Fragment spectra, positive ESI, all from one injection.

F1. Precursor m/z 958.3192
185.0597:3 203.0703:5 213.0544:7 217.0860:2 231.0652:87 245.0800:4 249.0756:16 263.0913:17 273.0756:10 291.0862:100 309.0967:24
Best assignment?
Tentative composition C42H56NO24+. Another ion of the same compound would help confirm this. Confidence 0.72. Retention time: 4.1 min.
Assigned peaks: 203.0703: C12H11O3+; 213.0544: C13H9O3+; 231.0652: C13H11O4+; 249.0756: C13H13O5+; 263.0913: C14H15O5+; 273.0756: C15H13O5+; 291.0862: C15H15O6+; 309.0967: C15H17O7+

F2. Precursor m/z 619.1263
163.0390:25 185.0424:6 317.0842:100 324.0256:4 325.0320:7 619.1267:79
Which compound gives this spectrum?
Tentatively Quercetin 3-sambubioside, O=c1c(OC2OC(CO)C(O)C(O)C2OC2OCC(O)C(O)C2O)c(-c2ccc(O)c(O)c2)oc2cc(O)cc(O)c12 or a related isomer (C26H28O16, [M+Na]+). Confidence 0.52. Retention time: 4.2 min.
Chance of each structure for C26H28O16 [M+Na]+: Quercetin 3-sambubioside, O=c1c(OC2OC(CO)C(O)C(O)C2OC2OCC(O)C(O)C2O)c(-c2ccc(O)c(O)c2)oc2cc(O)cc(O)c12, p=0.29; Quercetin-3-O-vicianoside, O=c1c(OC2OC(COC3OCC(O)C(O)C3O)C(O)C(O)C2O)c(-c2ccc(O)c(O)c2)oc2cc(O)cc(O)c12, p=0.05; none of these, p=0.66
Assigned peaks: 163.0390: C9H7O3+; 185.0424: C6H10NaO5+; 317.0842: C11H18NaO9+; 325.0320: C15H10NaO7+; 619.1267: precursor

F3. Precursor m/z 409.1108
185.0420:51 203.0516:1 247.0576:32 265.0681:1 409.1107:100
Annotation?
Tentatively Sinapoylhexoside, COc1cc(C=CC(=O)OC2OC(CO)C(O)C(O)C2O)cc(OC)c1O or a related isomer (C17H22O10, [M+Na]+). Confidence 0.64. Retention time: 3.9 min.
Chance of each structure for C17H22O10 [M+Na]+: Sinapoylhexoside, COc1cc(C=CC(=O)OC2OC(CO)C(O)C(O)C2O)cc(OC)c1O, p=0.13; Sinapic acid O-glucoside, COc1cc(C=CC(=O)O)cc(OC)c1OC1OC(CO)C(O)C(O)C1O, p=0.07; none of these, p=0.80
Assigned peaks: 185.0420: C6H10NaO5+; 247.0576: C11H12NaO5+; 409.1107: precursor

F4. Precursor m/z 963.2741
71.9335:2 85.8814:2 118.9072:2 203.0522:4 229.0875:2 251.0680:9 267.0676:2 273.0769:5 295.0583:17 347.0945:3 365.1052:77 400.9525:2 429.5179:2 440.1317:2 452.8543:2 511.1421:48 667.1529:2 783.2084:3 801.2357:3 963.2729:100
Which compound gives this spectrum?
Tentative composition C44H51O24+. A better scan would help confirm this. Retention time: 4.6 min.

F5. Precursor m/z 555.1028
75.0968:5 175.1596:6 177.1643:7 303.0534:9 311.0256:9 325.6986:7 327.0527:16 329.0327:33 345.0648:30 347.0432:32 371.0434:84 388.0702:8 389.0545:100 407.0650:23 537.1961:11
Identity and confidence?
Formula candidates: C21H23N4O12S+ (score 0.28, explains 84%). Retention time: 4.0 min.

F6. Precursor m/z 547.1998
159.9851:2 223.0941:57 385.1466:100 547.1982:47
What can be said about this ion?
C22H36NaO14+; most likely C22H36O14 as [M+Na]+. No structure assigned. Confidence 0.71. Retention time: 3.9 min.
Assigned peaks: 223.0941: C10H16NaO4+; 385.1466: C16H26NaO9+; 547.1982: precursor

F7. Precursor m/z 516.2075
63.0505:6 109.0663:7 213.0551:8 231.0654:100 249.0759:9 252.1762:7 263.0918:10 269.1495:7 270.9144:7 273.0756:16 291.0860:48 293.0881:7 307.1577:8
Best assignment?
C23H34NO12+; most likely C23H30O12 as [M+NH4]+. No structure assigned. Confidence 0.74. Retention time: 4.1 min.
Chance of each structure for C23H30O12 [M+NH4]+: CCOC(=O)CCc1cc2c(CCOC(C)=O)coc2c(O)c1OC1OC(CO)C(O)C(O)C1O (in silico), p=0.20; none of these, p=0.80
Assigned peaks: 213.0551: C13H9O3+; 231.0654: C13H11O4+; 249.0759: C13H13O5+; 263.0918: C14H15O5+; 273.0756: C15H13O5+; 291.0860: C15H15O6+

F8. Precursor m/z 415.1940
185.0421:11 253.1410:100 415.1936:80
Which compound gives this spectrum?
C18H32NaO9+; most likely C18H32O9 as [M+Na]+. No structure assigned. Confidence 0.79. Retention time: 4.3 min.
Assigned peaks: 185.0421: C6H10NaO5+; 253.1410: C12H22NaO4+; 415.1936: precursor

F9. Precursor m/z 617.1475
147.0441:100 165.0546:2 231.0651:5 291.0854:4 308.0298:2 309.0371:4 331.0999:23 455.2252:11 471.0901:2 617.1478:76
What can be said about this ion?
Likely kaempferol-3-O-rutinoside, CC1OC(OCC2OC(Oc3c(-c4ccc(O)cc4)oc4cc(O)cc(O)c4c3=O)C(O)C(O)C2O)C(O)C(O)C1O or a close isomer (C27H30O15, [M+Na]+). Class: Flavonoids. Confidence 0.74. Retention time: 4.6 min.
Chance of each structure for C27H30O15 [M+Na]+: kaempferol-3-O-rutinoside, CC1OC(OCC2OC(Oc3c(-c4ccc(O)cc4)oc4cc(O)cc(O)c4c3=O)C(O)C(O)C2O)C(O)C(O)C1O, p=0.47; Kaempferol-7-O-neohesperidoside, CC1OC(OC2C(Oc3c(-c4ccc(O)cc4)oc4cc(O)cc(O)c4c3=O)OC(CO)C(O)C2O)C(O)C(O)C1O, p=0.08; kaempfenol-3-rham(4)-gluc, CC1OC(OC2C(CO)OC(Oc3c(-c4ccc(O)cc4)oc4cc(O)cc(O)c4c3=O)C(O)C2O)C(O)C(O)C1O, p=0.04; none of these, p=0.41
Assigned peaks: 147.0441: C9H7O2+; 231.0651: C13H11O4+; 331.0999: C12H20NaO9+; 617.1478: precursor

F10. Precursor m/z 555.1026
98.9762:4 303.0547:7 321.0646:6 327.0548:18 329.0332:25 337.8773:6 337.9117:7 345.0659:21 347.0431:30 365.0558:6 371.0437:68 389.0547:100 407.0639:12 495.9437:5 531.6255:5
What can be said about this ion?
Formula candidates: C21H23N4O12S+ (score 0.13, explains 81%). Retention time: 4.0 min.

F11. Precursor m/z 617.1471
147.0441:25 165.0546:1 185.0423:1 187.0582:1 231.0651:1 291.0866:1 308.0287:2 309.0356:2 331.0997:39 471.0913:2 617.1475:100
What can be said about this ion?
Likely kaempferol-3-O-rutinoside, CC1OC(OCC2OC(Oc3c(-c4ccc(O)cc4)oc4cc(O)cc(O)c4c3=O)C(O)C(O)C2O)C(O)C(O)C1O or a close isomer (C27H30O15, [M+Na]+). Confidence 0.75. Retention time: 4.5 min.
Chance of each structure for C27H30O15 [M+Na]+: kaempferol-3-O-rutinoside, CC1OC(OCC2OC(Oc3c(-c4ccc(O)cc4)oc4cc(O)cc(O)c4c3=O)C(O)C(O)C2O)C(O)C(O)C1O, p=0.48; Kaempferol-7-O-neohesperidoside, CC1OC(OC2C(Oc3c(-c4ccc(O)cc4)oc4cc(O)cc(O)c4c3=O)OC(CO)C(O)C2O)C(O)C(O)C1O, p=0.08; kaempfenol-3-rham(4)-gluc, CC1OC(OC2C(CO)OC(Oc3c(-c4ccc(O)cc4)oc4cc(O)cc(O)c4c3=O)C(O)C2O)C(O)C(O)C1O, p=0.04; none of these, p=0.40
Assigned peaks: 147.0441: C9H7O2+; 331.0997: C12H20NaO9+; 471.0913: C21H20NaO11+; 617.1475: precursor

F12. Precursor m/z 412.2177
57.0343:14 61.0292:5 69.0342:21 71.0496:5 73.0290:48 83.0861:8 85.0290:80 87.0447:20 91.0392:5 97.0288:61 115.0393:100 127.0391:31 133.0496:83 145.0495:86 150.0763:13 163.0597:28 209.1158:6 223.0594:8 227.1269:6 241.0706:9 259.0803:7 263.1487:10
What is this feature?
Tentatively CC(C)=CCCOC1OC(COC2OCC(O)(CO)C2O)C(O)C(O)C1O or a related isomer (C17H30O10, [M+NH4]+). Confidence 0.52. Retention time: 4.3 min.
Assigned peaks: 57.0343: C3H5O+; 61.0292: C2H5O2+; 69.0342: C4H5O+; 71.0496: C4H7O+; 73.0290: C3H5O2+; 83.0861: C6H11+; 85.0290: C4H5O2+; 87.0447: C4H7O2+; 91.0392: C3H7O3+; 97.0288: C5H5O2+; 115.0393: C5H7O3+; 127.0391: C6H7O3+; 133.0496: C5H9O4+; 145.0495: C6H9O4+; 150.0763: C5H12NO4+; 163.0597: C6H11O5+; 223.0594: C11H11O5+; 263.1487: C12H23O6+

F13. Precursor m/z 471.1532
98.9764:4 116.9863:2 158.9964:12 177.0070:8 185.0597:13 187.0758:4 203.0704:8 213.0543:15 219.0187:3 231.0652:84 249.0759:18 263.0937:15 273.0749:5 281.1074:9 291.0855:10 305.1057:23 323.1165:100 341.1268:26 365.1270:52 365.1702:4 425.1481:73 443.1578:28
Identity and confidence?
Mass differences fit CO to 443.1578, CH2O2 to 425.1481. Retention time: 4.0 min.

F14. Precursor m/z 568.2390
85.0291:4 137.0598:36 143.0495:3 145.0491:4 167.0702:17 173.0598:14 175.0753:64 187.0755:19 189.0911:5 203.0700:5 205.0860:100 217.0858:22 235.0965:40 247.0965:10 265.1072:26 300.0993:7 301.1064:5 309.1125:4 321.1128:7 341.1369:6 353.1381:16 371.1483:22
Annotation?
Tentatively Isoeucommin A, COc1cc(C2OCC3C(c4cc(OC)c(O)c(OC)c4)OCC23)ccc1OC1OC(CO)C(O)C(O)C1O or a related isomer (C27H34O12, [M+NH4]+). Class: Lignan glycosides. Confidence 0.52. Retention time: 4.6 min.
Chance of each structure for C27H34O12 [M+NH4]+: Isoeucommin A, COc1cc(C2OCC3C(c4cc(OC)c(O)c(OC)c4)OCC23)ccc1OC1OC(CO)C(O)C(O)C1O, p=0.26; Eucommin A, COc1cc(C2OCC3C(c4cc(OC)c(OC5OC(CO)C(O)C(O)C5O)c(OC)c4)OCC23)ccc1O, p=0.11; none of these, p=0.63
Assigned peaks: 85.0291: C4H5O2+; 137.0598: C8H9O2+; 145.0491: C6H9O4+; 167.0702: C9H11O3+; 173.0598: C11H9O2+; 175.0753: C11H11O2+; 187.0755: C12H11O2+; 189.0911: C12H13O2+; 203.0700: C12H11O3+; 205.0860: C12H13O3+; 217.0858: C13H13O3+; 235.0965: C13H15O4+; 247.0965: C14H15O4+; 265.1072: C14H17O5+; 301.1064: C17H17O5+; 309.1125: C19H17O4+; 371.1483: C21H23O6+

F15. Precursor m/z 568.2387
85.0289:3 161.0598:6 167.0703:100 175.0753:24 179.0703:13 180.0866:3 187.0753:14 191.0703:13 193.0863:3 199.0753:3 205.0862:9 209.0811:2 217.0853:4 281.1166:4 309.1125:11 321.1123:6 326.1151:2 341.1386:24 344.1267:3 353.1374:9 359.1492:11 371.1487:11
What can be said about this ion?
Tentatively Scorzonoside, COc1cc(C2Oc3c(OC)cc(C=CCO)cc3C2CO)cc(OC)c1OC1OC(CO)C(O)C(O)C1O or a related isomer (C27H34O12, [M+NH4]+). Class: 2-arylbenzofuran flavonoids. Confidence 0.52. Retention time: 4.5 min.
Chance of each structure for C27H34O12 [M+NH4]+: Scorzonoside, COc1cc(C2Oc3c(OC)cc(C=CCO)cc3C2CO)cc(OC)c1OC1OC(CO)C(O)C(O)C1O, p=0.13; COc1cc(C2Oc3c(OC)cc(C=CCO)cc3C2COC2OC(CO)C(O)C(O)C2O)cc(OC)c1O, p=0.04; none of these, p=0.83
Assigned peaks: 161.0598: C10H9O2+; 167.0703: C9H11O3+; 175.0753: C11H11O2+; 179.0703: C10H11O3+; 187.0753: C12H11O2+; 191.0703: C11H11O3+; 205.0862: C12H13O3+; 281.1166: C18H17O3+; 309.1125: C19H17O4+; 341.1386: C20H21O5+; 359.1492: C20H23O6+; 371.1487: C21H23O6+

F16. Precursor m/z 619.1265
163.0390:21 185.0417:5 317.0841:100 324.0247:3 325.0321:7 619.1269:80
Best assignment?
Tentatively Quercetin 3-sambubioside, O=c1c(OC2OC(CO)C(O)C(O)C2OC2OCC(O)C(O)C2O)c(-c2ccc(O)c(O)c2)oc2cc(O)cc(O)c12 or a related isomer (C26H28O16, [M+Na]+). Confidence 0.52. Retention time: 4.3 min.
Chance of each structure for C26H28O16 [M+Na]+: Quercetin 3-sambubioside, O=c1c(OC2OC(CO)C(O)C(O)C2OC2OCC(O)C(O)C2O)c(-c2ccc(O)c(O)c2)oc2cc(O)cc(O)c12, p=0.29; Quercetin-3-O-vicianoside, O=c1c(OC2OC(COC3OCC(O)C(O)C3O)C(O)C(O)C2O)c(-c2ccc(O)c(O)c2)oc2cc(O)cc(O)c12, p=0.05; none of these, p=0.66
Assigned peaks: 163.0390: C9H7O3+; 185.0417: C6H10NaO5+; 317.0841: C11H18NaO9+; 325.0321: C15H10NaO7+; 619.1269: precursor

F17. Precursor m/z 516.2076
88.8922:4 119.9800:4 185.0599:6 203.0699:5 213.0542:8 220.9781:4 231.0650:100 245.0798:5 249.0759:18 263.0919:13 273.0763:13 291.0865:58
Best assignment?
C23H34NO12+; most likely C23H30O12 as [M+NH4]+. No structure assigned. Confidence 0.75. Retention time: 4.1 min.
Chance of each structure for C23H30O12 [M+NH4]+: CCOC(=O)CCc1cc2c(CCOC(C)=O)coc2c(O)c1OC1OC(CO)C(O)C(O)C1O (in silico), p=0.20; none of these, p=0.80
Assigned peaks: 185.0599: C12H9O2+; 203.0699: C12H11O3+; 213.0542: C13H9O3+; 220.9781: C2H5O12+; 231.0650: C13H11O4+; 249.0759: C13H13O5+; 263.0919: C14H15O5+; 273.0763: C15H13O5+; 291.0865: C15H15O6+

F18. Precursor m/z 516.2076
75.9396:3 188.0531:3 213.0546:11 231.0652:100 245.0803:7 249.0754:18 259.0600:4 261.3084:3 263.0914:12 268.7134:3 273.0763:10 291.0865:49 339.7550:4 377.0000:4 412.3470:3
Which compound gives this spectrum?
C23H34NO12+; most likely C23H30O12 as [M+NH4]+. No structure assigned. Confidence 0.75. Retention time: 4.1 min.
Chance of each structure for C23H30O12 [M+NH4]+: CCOC(=O)CCc1cc2c(CCOC(C)=O)coc2c(O)c1OC1OC(CO)C(O)C(O)C1O (in silico), p=0.20; none of these, p=0.80
Assigned peaks: 213.0546: C13H9O3+; 231.0652: C13H11O4+; 245.0803: C14H13O4+; 249.0754: C13H13O5+; 259.0600: C14H11O5+; 263.0914: C14H15O5+; 273.0763: C15H13O5+; 291.0865: C15H15O6+

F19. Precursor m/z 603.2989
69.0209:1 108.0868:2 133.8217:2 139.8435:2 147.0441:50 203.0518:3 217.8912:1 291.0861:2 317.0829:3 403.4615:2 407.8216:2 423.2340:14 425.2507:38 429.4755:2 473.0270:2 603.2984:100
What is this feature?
C27H48NaO13+; most likely C27H48O13 as [M+Na]+. No structure assigned. A better scan would help confirm this. Confidence 0.91. Retention time: 4.5 min.
Assigned peaks: 147.0441: C9H7O2+; 291.0861: C15H15O6+; 425.2507: C21H38NaO7+; 603.2984: precursor

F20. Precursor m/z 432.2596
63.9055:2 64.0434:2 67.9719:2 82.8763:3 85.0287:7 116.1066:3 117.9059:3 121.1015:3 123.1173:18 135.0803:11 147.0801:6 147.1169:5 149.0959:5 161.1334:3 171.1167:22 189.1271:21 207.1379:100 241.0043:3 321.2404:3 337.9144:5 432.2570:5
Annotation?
C21H38NO8+; most likely C21H34O8 as [M+NH4]+. No structure assigned. Confidence 0.74. Retention time: 4.0 min.
Assigned peaks: 85.0287: C4H5O2+; 123.1173: C9H15+; 135.0803: C9H11O+; 147.0801: C10H11O+; 147.1169: C11H15+; 149.0959: C10H13O+; 171.1167: C13H15+; 189.1271: C13H17O+; 207.1379: C13H19O2+; 432.2570: precursor

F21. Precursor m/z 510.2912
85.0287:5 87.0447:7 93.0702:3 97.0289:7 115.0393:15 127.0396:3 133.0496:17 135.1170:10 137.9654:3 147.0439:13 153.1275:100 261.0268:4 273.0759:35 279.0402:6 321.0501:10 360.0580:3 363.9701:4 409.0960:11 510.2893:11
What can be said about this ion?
Tentative composition C23H44NO11+. Confidence 0.61. Retention time: 4.6 min.
Assigned peaks: 85.0287: C4H5O2+; 87.0447: C4H7O2+; 97.0289: C5H5O2+; 115.0393: C5H7O3+; 133.0496: C5H9O4+; 135.1170: C10H15+; 147.0439: C9H7O2+; 153.1275: C10H17O+; 273.0759: C15H13O5+; 510.2893: precursor

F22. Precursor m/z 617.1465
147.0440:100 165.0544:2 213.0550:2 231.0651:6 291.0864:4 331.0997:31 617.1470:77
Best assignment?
Likely kaempferol-3-O-rutinoside, CC1OC(OCC2OC(Oc3c(-c4ccc(O)cc4)oc4cc(O)cc(O)c4c3=O)C(O)C(O)C2O)C(O)C(O)C1O or a close isomer (C27H30O15, [M+Na]+). Confidence 0.74. Retention time: 4.6 min.
Chance of each structure for C27H30O15 [M+Na]+: kaempferol-3-O-rutinoside, CC1OC(OCC2OC(Oc3c(-c4ccc(O)cc4)oc4cc(O)cc(O)c4c3=O)C(O)C(O)C2O)C(O)C(O)C1O, p=0.48; Kaempferol-7-O-neohesperidoside, CC1OC(OC2C(Oc3c(-c4ccc(O)cc4)oc4cc(O)cc(O)c4c3=O)OC(CO)C(O)C2O)C(O)C(O)C1O, p=0.08; kaempfenol-3-rham(4)-gluc, CC1OC(OC2C(CO)OC(Oc3c(-c4ccc(O)cc4)oc4cc(O)cc(O)c4c3=O)C(O)C2O)C(O)C(O)C1O, p=0.04; none of these, p=0.40
Assigned peaks: 147.0440: C9H7O2+; 231.0651: C13H11O4+; 331.0997: C12H20NaO9+; 617.1470: precursor

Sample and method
Organism or sample type: Plumeria rubra
MS platform: Orbitrap Fusion
Study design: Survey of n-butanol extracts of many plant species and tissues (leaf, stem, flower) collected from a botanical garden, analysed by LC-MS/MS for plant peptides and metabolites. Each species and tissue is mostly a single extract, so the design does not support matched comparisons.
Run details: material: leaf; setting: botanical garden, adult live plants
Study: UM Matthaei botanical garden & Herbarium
Tags: Plant peptides
MassIVE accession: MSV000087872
